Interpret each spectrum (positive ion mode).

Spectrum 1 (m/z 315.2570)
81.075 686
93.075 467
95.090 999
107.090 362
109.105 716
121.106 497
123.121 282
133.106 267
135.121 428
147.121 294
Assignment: Likely formula C18H34O4 ([M+H]+, ion C18H35O4+). Much of the strong signal is not assigned to this ion. Eluted at 5.8 min.

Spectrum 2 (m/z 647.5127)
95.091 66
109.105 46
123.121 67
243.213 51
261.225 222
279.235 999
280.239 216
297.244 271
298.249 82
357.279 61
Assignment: Ion formula probably C36H71O9+. Eluted at 6.3 min.
Peak formulas, by exact mass: m/z 243.213 C18H27+; m/z 261.225 C18H29O+; m/z 279.235 C18H31O2+; m/z 297.244 C18H33O3+

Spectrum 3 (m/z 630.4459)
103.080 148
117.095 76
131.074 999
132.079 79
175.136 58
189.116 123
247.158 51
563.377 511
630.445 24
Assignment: The ion is C30H64NO12+. This scan alone may not settle the call. Eluted at 5.8 min.
Peak formulas, by exact mass: m/z 189.116 C12H15NO+•; m/z 630.445 precursor

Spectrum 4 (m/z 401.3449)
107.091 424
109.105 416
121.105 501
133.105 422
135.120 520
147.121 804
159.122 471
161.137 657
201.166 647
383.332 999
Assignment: The ion is C27H45O2+. Much of the strong signal is not assigned to this ion. Eluted at 5.9 min.

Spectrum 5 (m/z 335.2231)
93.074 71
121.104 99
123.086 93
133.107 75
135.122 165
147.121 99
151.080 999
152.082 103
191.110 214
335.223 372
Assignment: Ion formula probably C18H32NaO4+. The call may need more than this one scan. Much of the strong signal is not assigned to this ion. Eluted at 6.1 min.

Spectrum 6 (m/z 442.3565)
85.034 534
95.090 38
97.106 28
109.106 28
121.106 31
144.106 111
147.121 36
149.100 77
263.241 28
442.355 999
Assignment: Ion formula probably C25H48NO5+. Eluted at 5.7 min.

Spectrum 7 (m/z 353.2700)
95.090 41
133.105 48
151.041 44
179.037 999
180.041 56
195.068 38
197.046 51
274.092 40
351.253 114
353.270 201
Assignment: Ion formula probably C21H37O4+. This scan alone may not settle the call. Much of the strong signal is not assigned to this ion. Eluted at 6.5 min.

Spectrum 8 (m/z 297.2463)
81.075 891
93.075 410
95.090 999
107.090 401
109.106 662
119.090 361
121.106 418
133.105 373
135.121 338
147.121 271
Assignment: Ion formula probably C18H33O3+. Much of the strong signal is not assigned to this ion. Eluted at 5.8 min.

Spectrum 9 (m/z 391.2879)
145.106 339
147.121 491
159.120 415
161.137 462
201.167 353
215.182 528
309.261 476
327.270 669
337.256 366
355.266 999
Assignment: The ion is C24H39O4+. This scan alone may not settle the call. Much of the strong signal is not assigned to this ion. Eluted at 5.7 min.

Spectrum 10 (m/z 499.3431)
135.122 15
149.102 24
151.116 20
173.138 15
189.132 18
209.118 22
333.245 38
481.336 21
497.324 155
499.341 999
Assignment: Ion formula probably C29H48NaO5+. Eluted at 5.7 min.

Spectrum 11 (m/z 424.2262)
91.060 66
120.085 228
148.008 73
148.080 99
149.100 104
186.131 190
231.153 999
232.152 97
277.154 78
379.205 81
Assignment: The ion is C24H30N3O4+. Likely class: Carboxylic acids and derivatives. This scan alone may not settle the call. Eluted at 5.7 min.
Peak formulas, by exact mass: m/z 231.153 C14H19N2O+; m/z 379.205 C23H27N2O3+ loss of CH3NO

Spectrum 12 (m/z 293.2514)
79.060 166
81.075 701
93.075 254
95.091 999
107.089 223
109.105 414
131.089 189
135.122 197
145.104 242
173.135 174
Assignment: Likely formula C19H32O2 ([M+H]+, ion C19H33O2+). Much of the strong signal is not assigned to this ion. Eluted at 5.9 min.

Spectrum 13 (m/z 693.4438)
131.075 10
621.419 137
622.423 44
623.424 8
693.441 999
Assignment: The ion is C33H66NaO13+. Another ion of the same compound would help confirm this. Eluted at 6.1 min.

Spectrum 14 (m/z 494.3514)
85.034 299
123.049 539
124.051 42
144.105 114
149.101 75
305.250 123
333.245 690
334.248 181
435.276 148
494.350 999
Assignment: Ion formula probably C28H48NO6+. This scan alone may not settle the call. Eluted at 5.7 min.

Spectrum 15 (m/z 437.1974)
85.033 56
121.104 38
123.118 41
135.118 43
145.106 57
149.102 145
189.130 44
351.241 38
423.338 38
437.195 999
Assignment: Ion formula probably C24H30NaO6+. Another ion of the same compound would help confirm this. Eluted at 6.0 min.

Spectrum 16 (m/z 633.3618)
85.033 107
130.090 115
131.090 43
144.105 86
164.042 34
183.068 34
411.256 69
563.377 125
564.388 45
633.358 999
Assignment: Unassigned. Eluted at 6.1 min.

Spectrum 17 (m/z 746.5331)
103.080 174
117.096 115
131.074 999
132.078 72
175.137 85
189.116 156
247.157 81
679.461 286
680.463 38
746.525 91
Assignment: Ion formula probably C36H76NO14+. Likely class: Organooxygen compounds. Eluted at 6.4 min.
Peak formulas, by exact mass: m/z 189.116 C12H15NO+•; m/z 247.157 C12H23O5+; m/z 746.525 precursor

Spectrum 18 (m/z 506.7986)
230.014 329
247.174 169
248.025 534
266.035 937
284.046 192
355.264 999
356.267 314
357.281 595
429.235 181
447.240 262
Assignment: No confident match or formula. Eluted at 6.3 min.

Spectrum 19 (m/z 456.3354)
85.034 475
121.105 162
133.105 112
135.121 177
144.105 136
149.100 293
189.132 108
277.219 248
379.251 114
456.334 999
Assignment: Ion formula probably C25H46NO6+. Much of the strong signal is not assigned to this ion. Eluted at 5.7 min.

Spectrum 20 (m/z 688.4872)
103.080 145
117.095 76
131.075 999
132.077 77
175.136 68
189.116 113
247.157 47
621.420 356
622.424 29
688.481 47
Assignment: The ion is C33H70NO13+. This scan alone may not settle the call. Eluted at 6.1 min.
Peak formulas, by exact mass: m/z 189.116 C12H15NO+•; m/z 247.157 C12H23O5+

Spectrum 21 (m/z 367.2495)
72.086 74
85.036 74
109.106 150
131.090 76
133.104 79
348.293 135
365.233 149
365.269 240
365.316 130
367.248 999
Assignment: No confident match or formula. Eluted at 5.6 min.

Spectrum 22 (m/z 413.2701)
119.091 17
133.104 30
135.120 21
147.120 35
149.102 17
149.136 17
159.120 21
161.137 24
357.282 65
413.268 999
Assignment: Likely formula C24H38O4 ([M+Na]+, ion C24H38NaO4+). Eluted at 5.9 min.

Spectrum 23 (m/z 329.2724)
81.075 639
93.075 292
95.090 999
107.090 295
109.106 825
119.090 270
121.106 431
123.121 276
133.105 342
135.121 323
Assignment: The ion is C19H37O4+. Much of the strong signal is not assigned to this ion. Eluted at 6.6 min.

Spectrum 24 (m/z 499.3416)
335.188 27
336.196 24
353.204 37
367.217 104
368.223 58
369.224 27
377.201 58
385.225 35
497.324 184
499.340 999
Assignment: Ion formula probably C29H48NaO5+. This scan alone may not settle the call. Eluted at 6.0 min.

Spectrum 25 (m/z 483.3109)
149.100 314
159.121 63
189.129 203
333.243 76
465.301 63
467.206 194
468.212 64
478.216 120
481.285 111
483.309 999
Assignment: Precursor loses H2O to 465.301. Eluted at 6.1 min.

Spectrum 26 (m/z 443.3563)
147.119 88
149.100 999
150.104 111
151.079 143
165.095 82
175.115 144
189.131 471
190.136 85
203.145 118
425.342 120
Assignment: The ion is C29H47O3+. This scan alone may not settle the call. Much of the strong signal is not assigned to this ion. Eluted at 6.7 min.

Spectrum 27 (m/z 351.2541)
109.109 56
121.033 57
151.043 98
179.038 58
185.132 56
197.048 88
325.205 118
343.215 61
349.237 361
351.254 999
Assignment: Ion formula probably C19H36NaO4+. Another ion of the same compound would help confirm this. Eluted at 6.6 min.

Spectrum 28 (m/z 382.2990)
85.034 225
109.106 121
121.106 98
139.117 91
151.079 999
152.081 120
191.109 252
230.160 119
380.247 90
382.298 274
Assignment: Ion formula probably C22H40NO4+. This scan alone may not settle the call. Much of the strong signal is not assigned to this ion. Eluted at 5.8 min.

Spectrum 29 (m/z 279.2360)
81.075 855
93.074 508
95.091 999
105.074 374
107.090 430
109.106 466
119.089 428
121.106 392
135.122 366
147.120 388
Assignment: The ion is C18H31O2+. Much of the strong signal is not assigned to this ion. Eluted at 5.8 min.

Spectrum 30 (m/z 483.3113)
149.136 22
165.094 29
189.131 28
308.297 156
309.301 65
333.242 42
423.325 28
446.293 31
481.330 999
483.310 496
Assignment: Ion formula probably C28H44NaO5+. Another ion of the same compound would help confirm this. Eluted at 6.7 min.

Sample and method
Organism: Mus musculus
MS platform: impact
Method: LC-MS C18 positive ESI, maXis Impact
Latitude and longitude as deposited: 32.84 N, 117.26 W
Material: feces
Time: day 21 post-infection
Health: healthy
Infection phase: post
Treatment: uninfected control
Extract: 50% methanol
